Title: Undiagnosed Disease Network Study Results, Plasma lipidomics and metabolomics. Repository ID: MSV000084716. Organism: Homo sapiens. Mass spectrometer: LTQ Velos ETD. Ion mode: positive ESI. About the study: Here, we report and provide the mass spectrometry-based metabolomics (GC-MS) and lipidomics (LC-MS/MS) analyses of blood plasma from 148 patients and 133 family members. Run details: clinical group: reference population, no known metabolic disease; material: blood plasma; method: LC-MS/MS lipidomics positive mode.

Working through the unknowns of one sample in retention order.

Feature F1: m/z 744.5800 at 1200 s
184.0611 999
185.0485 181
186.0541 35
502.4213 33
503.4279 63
Tentatively the lipid PC O-34:3 (C42H80NO7P, [M+H]+). What was isolated is the M+2 isotope of that ion. Confidence 0.59.

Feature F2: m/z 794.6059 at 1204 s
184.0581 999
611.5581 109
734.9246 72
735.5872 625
Tentative composition C46H85NO7P+. This scan alone may not settle the call.

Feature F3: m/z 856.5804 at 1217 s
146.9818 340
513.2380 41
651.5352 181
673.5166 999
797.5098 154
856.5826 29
Tentatively the lipid PC 40:6 (C48H84NO8P, [M+Na]+). Confidence 0.61.
Peak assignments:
m/z 856.5826 C48H84NNaO8P+ precursor
m/z 797.5098 C45H75NaO8P+ (C3H9N lost)
m/z 651.5352 C43H71O4+
m/z 513.2380 C27H39NaO6P+
m/z 146.9818 C2H5NaO4P+

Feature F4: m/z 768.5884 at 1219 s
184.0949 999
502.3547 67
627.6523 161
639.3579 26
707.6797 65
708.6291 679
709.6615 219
Tentative composition C44H83NO7P+. This scan alone may not settle the call. Some main peaks are unassigned, so the spectrum may be mixed.

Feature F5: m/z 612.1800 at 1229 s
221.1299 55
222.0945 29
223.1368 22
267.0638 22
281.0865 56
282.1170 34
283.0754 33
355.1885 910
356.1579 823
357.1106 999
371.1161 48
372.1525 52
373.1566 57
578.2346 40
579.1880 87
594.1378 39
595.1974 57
Reads as siloxane background ion. This scan alone may not settle the call. Confidence 0.89.

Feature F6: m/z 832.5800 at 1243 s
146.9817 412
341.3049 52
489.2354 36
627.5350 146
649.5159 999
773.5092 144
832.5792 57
Tentatively the lipid PC 38:4 (C46H84NO8P, [M+Na]+). Confidence 0.50.
Peak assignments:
m/z 832.5792 C46H84NNaO8P+ precursor
m/z 773.5092 C43H75NaO8P+ (C3H9N lost)
m/z 627.5350 C41H71O4+
m/z 341.3049 C21H41O3+
m/z 146.9817 C2H5NaO4P+

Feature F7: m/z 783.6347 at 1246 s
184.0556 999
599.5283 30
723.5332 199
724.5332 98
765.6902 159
Tentative composition C45H88N2O6P+. This scan alone may not settle the call. Some main peaks are unassigned, so the spectrum may be mixed.

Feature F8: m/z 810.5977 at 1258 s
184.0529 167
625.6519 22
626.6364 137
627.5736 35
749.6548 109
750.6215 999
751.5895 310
Tentative composition C46H85NO8P+. This scan alone may not settle the call.
